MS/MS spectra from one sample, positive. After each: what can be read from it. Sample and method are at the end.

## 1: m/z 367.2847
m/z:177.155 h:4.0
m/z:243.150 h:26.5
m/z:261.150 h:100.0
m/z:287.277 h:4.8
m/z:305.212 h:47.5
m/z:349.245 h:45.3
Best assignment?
Ion formula C22H39O4+; adduct and structure open. This scan alone may not settle the call. Some main peaks are unassigned, so the spectrum may be mixed. RT = 5.9 min

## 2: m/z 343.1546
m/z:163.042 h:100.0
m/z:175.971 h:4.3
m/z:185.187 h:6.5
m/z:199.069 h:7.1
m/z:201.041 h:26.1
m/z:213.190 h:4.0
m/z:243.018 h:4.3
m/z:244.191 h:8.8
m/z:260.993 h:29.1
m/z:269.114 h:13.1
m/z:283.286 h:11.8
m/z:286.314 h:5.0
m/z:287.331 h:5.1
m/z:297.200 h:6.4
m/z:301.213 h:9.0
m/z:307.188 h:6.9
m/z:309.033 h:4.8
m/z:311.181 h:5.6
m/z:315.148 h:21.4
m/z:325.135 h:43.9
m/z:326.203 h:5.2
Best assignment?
Ion formula probably C20H23O5+. Some main peaks are unassigned, so the spectrum may be mixed. RT = 5.1 min

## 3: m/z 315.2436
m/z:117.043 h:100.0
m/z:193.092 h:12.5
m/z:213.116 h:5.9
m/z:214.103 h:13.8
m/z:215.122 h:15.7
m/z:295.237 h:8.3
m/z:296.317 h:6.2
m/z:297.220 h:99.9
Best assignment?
Ion formula probably C20H31N2O+. This scan alone may not settle the call. Some main peaks are unassigned, so the spectrum may be mixed. RT = 7.0 min

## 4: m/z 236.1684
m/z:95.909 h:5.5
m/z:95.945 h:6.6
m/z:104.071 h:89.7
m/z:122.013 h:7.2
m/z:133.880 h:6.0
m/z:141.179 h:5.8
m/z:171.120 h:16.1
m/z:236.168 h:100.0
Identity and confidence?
By mass alone: 104.071 C4H10NO2+. Candidate ion formulas, none certain: C11H26NO2S+ (score 0.40, explains 52%). RT = 0.5 min

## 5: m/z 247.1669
m/z:118.834 h:4.1
m/z:124.087 h:100.0 ann:C6H10N3+
m/z:127.158 h:4.6
m/z:202.791 h:6.3
m/z:235.227 h:4.6
m/z:247.168 h:11.4 ann:precursor
What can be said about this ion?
Ion formula probably C12H19N6+. RT = 0.9 min

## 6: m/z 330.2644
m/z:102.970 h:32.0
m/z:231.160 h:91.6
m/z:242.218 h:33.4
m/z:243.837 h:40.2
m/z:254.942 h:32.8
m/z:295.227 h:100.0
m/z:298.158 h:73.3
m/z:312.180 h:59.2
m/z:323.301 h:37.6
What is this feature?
Ion formula C18H36NO4+; adduct and structure open. RT = 7.1 min

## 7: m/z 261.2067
m/z:99.020 h:5.3
m/z:159.117 h:5.9 ann:C12H15+
m/z:179.029 h:5.5
m/z:191.072 h:6.4
m/z:199.170 h:17.5 ann:C12H23O2+ loss of C2H6O2
m/z:221.215 h:6.3
m/z:225.186 h:100.0 ann:C14H25O2+ loss of 2 H2O
What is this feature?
Ion formula probably C14H29O4+. This scan alone may not settle the call. RT = 5.7 min.
Chance of each structure for C14H28O4 [M+H]+: 3,11-dihydroxy-6,8-dimethyldodecanoic acid, CC(O)CCC(C)CC(C)CCC(O)CC(=O)O, p=7% | 3,3-dipentyl-1,2,4,5-tetraoxocane, CCCCCC1(CCCCC)OOCCCOO1, p=5% | 3,6-dipentyl-1,4-dioxane-2,5-diol, CCCCCC1OC(O)C(CCCCC)OC1O, p=5% | other, p=83%

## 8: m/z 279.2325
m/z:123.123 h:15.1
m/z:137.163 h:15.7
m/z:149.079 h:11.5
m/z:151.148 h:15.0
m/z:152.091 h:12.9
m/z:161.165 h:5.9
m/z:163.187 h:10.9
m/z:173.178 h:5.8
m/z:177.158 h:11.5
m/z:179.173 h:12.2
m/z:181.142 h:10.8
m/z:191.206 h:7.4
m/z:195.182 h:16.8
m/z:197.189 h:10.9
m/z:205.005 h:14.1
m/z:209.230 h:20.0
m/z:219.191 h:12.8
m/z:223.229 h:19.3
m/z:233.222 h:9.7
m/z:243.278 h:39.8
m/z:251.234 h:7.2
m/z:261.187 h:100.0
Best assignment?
Ion formula C18H31O2+; adduct and structure open. This scan alone may not settle the call. Some main peaks are unassigned, so the spectrum may be mixed. RT = 4.6 min

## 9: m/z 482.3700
m/z:97.065 h:4.4 ann:C6H9O+
m/z:99.081 h:29.6 ann:C6H11O+
m/z:115.076 h:34.3 ann:C6H11O2+
m/z:117.091 h:13.5 ann:C6H13O2+
m/z:157.123 h:100.0 ann:C9H17O2+
m/z:215.164 h:5.3 ann:C12H23O3+
Best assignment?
Likely formula C24H48O8 ([M+NH4]+, ion C24H52NO8+). RT = 4.5 min.
Chance of each structure for C24H48O8 [M+NH4]+: C=CCOCC(C)OCC(C)OCC(C)OCC(C)OCC(C)OCC(C)OCC(C)O (in silico), p=18% | C=CCOC(C)COC(C)COC(C)COC(C)COC(C)COC(C)COC(C)CO (in silico), p=3% | other, p=79%

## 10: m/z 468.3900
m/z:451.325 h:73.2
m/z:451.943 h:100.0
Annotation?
Ion formula C24H54NO7+; adduct and structure open. This scan alone may not settle the call. Some main peaks are unassigned, so the spectrum may be mixed. RT = 7.4 min

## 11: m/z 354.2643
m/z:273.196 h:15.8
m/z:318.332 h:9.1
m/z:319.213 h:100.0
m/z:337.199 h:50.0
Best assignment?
Ion formula C20H36NO4+; adduct and structure open. This scan alone may not settle the call. RT = 4.1 min

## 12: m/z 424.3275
m/z:99.081 h:23.4 ann:C6H11O+
m/z:105.070 h:5.2 ann:C8H9+
m/z:115.076 h:27.5 ann:C6H11O2+
m/z:117.091 h:9.0 ann:C6H13O2+
m/z:157.123 h:100.0 ann:C9H17O2+
m/z:171.139 h:9.7 ann:C10H19O2+
m/z:215.165 h:7.5 ann:C12H23O3+
Which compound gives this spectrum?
Tentatively C=CCOCC(C)OCC(C)OCC(C)OCC(C)OCC(C)OCC(C)O (C21H42O7, [M+NH4]+). RT = 4.2 min.
Chance of each structure for C21H42O7 [M+NH4]+: C=CCOCC(C)OCC(C)OCC(C)OCC(C)OCC(C)OCC(C)O, p=59% | other, p=41%

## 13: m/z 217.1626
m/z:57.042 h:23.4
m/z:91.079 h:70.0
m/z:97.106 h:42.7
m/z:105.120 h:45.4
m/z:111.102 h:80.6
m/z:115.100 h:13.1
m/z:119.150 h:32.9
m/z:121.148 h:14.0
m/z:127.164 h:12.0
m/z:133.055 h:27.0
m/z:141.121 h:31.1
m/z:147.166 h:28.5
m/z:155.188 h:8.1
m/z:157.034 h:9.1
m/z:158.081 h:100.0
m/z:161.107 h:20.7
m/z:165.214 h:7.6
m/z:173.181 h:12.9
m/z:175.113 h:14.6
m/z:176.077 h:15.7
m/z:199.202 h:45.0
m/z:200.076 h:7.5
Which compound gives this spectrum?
No confident match or formula. RT = 4.6 min

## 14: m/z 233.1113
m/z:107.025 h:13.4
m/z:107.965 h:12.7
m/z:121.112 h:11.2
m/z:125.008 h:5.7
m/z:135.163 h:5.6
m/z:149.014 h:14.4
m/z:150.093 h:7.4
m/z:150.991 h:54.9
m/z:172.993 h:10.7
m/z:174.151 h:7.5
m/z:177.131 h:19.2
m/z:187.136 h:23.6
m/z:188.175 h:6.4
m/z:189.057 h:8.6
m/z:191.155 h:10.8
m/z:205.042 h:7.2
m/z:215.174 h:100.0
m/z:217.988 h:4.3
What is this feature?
Ion formula C13H17N2S+; adduct and structure open. This scan alone may not settle the call. Some main peaks are unassigned, so the spectrum may be mixed. RT = 5.2 min

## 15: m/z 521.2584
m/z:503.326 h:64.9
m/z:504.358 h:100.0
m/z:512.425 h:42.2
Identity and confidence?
Ion formula probably C22H42NaO12+. This ion alone may not settle the call. Some main peaks are unassigned, so the spectrum may be mixed. RT = 2.6 min

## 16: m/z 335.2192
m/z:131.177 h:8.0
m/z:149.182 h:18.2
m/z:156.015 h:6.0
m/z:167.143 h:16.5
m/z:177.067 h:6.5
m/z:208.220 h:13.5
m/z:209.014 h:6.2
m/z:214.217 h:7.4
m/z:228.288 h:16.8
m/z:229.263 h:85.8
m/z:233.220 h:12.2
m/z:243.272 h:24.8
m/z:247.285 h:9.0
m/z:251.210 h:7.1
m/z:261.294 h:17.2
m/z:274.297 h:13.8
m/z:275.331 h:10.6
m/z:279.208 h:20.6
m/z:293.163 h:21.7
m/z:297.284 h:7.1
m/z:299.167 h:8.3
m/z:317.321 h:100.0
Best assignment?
Ion formula C18H32NaO4+; adduct and structure open. This ion alone may not settle the call. Some main peaks are unassigned, so the spectrum may be mixed. RT = 7.0 min

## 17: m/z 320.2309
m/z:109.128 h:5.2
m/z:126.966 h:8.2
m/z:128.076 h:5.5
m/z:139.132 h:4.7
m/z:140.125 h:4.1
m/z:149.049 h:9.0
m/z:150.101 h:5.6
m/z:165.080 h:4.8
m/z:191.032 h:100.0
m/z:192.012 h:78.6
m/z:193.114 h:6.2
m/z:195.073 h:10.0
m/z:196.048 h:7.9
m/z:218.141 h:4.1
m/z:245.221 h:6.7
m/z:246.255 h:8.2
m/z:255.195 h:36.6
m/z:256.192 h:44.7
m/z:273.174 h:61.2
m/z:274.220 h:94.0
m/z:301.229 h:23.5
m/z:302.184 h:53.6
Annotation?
Ion formula probably C20H31O3+. The selected precursor is its M+1 isotope peak. RT = 4.7 min

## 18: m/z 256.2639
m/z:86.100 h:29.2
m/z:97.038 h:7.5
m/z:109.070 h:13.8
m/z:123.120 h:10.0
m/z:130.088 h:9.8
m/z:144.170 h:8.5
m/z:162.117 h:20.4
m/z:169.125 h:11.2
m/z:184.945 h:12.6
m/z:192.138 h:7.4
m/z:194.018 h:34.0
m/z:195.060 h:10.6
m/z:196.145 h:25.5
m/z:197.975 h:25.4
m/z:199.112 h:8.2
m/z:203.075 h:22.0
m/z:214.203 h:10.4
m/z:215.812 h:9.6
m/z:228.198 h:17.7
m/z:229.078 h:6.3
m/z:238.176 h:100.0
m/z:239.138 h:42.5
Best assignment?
Ion formula probably C16H34NO+. Some main peaks are unassigned, so the spectrum may be mixed. RT = 0.8 min

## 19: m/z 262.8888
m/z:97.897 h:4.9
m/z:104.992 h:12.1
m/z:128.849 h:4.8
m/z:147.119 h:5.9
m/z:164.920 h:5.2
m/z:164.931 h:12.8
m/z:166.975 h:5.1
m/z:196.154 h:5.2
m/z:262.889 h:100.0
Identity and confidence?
Likely inorganic or metal-containing ion. RT = 0.3 min

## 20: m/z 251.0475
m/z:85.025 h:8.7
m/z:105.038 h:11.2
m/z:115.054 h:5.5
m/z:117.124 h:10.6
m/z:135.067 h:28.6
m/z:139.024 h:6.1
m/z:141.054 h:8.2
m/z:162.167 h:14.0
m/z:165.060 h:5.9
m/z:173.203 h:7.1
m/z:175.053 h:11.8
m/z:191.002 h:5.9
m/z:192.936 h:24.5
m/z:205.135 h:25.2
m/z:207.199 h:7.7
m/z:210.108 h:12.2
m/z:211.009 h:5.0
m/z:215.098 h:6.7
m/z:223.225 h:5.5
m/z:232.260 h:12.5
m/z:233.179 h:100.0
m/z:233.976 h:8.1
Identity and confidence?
By mass alone: 115.054 C9H7+. RT = 2.0 min

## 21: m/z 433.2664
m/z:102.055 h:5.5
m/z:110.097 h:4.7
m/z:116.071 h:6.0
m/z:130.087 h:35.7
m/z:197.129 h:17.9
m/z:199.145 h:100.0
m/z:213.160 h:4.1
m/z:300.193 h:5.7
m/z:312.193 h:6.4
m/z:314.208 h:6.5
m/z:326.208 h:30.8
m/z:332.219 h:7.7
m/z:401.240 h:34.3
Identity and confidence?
Neutral losses: CH4O to 401.240. By mass alone: 130.087 C6H12NO2+, 116.071 C5H10NO2+, 102.055 C4H8NO2+. Candidate ion formulas, none certain: C19H37N4O7+ (score 0.48, explains 100%). RT = 2.9 min

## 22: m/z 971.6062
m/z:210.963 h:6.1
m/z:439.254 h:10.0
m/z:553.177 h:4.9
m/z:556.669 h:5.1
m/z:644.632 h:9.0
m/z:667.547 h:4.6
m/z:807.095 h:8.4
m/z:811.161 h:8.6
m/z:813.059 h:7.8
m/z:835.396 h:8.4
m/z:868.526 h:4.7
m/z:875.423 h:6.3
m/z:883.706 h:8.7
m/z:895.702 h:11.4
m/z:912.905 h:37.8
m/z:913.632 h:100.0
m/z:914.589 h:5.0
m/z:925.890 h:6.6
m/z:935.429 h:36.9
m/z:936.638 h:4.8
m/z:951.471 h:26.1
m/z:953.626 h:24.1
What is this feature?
Ion formula probably C50H87N2O16+. This ion alone may not settle the call. RT = 6.7 min

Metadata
Sample origin: Homo sapiens
Acquired on: LTQ Orbitrap Velos
Strain: HEK293T-ACE2
Material: cells
Treatment: mock infection
Title: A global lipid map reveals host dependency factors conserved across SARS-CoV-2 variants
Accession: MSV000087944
